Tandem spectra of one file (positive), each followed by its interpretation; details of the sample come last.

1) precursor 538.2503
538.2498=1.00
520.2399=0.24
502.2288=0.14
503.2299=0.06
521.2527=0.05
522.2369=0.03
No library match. Formula: undetermined. Losses from the precursor: H2O to 520.2399, 2 H2O to 502.2288. RT = 325 s

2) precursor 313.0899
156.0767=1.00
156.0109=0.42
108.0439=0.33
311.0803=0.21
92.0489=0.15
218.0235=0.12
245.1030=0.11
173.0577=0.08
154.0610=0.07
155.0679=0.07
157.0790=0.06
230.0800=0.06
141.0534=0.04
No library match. Formula: undetermined. Small ions: 154.0610 C6H8N3O2+, 92.0489 C6H6N+. RT = 269 s

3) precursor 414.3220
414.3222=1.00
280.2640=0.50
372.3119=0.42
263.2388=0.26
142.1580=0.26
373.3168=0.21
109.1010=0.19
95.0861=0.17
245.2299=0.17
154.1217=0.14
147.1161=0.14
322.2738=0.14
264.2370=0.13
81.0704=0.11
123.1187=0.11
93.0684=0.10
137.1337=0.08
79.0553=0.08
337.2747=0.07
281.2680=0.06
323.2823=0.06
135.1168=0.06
Likely formula C23H43NO5 ([M+H]+, ion C23H44NO5+). RT = 453 s.
Peaks:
- 414.3222 C23H44NO5+ (precursor)
- 372.3119 C21H42NO4+ loss of C2H2O
- 337.2747 C21H37O3+ loss of C2H7NO2
- 322.2738 C20H36NO2+ loss of C3H8O3
- 280.2640 C18H34NO+ loss of C5H10O4
- 154.1217 C9H16NO+
- 147.1161 C11H15+
- 142.1580 C9H20N+
- 135.1168 C10H15+
- 109.1010 C8H13+
- 95.0861 C7H11+
- 81.0704 C6H9+

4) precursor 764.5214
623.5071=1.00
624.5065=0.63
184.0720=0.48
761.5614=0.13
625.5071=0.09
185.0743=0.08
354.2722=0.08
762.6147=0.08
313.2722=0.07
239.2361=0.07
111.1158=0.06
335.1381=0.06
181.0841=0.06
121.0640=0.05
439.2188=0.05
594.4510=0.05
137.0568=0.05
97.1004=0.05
Composition C43H75NO8P+; not identified further. RT = 655 s

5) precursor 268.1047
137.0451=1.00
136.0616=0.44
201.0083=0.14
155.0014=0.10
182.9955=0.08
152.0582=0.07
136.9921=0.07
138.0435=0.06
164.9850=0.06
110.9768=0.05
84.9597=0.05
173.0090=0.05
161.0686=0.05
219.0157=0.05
Tentatively Adenosine, Nc1ncnc2c1ncn2C1OC(CO)C(O)C1O (C10H13N5O4, [M+H]+). This scan alone may not settle the call. RT = 28 s.
Peaks:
- 137.0451 C5H5N4O+ loss of C5H9NO3
- 136.0616 C5H6N5+ loss of C5H8O4
Possible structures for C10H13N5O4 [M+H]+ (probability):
- 53% Adenosine, Nc1ncnc2c1ncn2C1OC(CO)C(O)C1O
- 47% other

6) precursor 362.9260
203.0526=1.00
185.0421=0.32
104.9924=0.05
Reads as inorganic or metal-containing ion. This scan alone may not settle the call. RT = 13 s

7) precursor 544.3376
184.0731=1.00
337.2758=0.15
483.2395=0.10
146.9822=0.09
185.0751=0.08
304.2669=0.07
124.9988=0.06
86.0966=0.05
A weak lead: LPC 20:4, C28H50NO7P, [M+H]+. This scan alone may not settle the call. RT = 408 s.
Peaks:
- 184.0731 C5H15NO4P+
- 124.9988 C2H6O4P+
- 86.0966 C5H12N+

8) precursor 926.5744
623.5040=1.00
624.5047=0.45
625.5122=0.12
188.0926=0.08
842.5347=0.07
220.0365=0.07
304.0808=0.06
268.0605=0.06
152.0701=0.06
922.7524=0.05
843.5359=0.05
[M+H]+ of C49H84NO13P; a weak lead is CCC=CCC=CCC=CCC=CCC=CCC=CCCC(=O)OC(COC(=O)CCCCCCCCCCCCCCC)COP(=O)(O)OCCNCC1(O)OCC(O)C(O)C1O or something close to it. Likely class: Glycerophospholipids. RT = 616 s.
Peaks:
- 843.5359 C45H80O12P+ loss of C4H5NO
- 842.5347 C48H77NO9P+ loss of CH8O4
- 623.5040 C41H67O4+
- 304.0808 C15H14NO6+
- 268.0605 C15H10NO4+
- 220.0365 C7H11NO5P+
- 152.0701 C8H10NO2+
Possible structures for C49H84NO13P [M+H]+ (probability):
- 57% CCC=CCC=CCC=CCC=CCC=CCC=CCCC(=O)OC(COC(=O)CCCCCCCCCCCCCCC)COP(=O)(O)OCCNCC1(O)OCC(O)C(O)C1O
- 43% other

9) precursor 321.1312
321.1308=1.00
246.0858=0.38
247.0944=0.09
Composition C15H22NaO6+; not identified further. RT = 234 s.
Peaks:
- 321.1308 C15H22NaO6+ (precursor)
- 247.0944 C12H16NaO4+ loss of C3H6O2
- 246.0858 C12H15NaO4+•

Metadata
Source given for the study: food metagenome
Acquired on: maXis
Preparation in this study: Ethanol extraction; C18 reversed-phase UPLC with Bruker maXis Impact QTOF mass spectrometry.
Material: food
Extract: ethanol
Method: C18 RP-UPLC, Bruker maXis Impact QTOF
Title: ONR - Human Diet - QTOF
Accession: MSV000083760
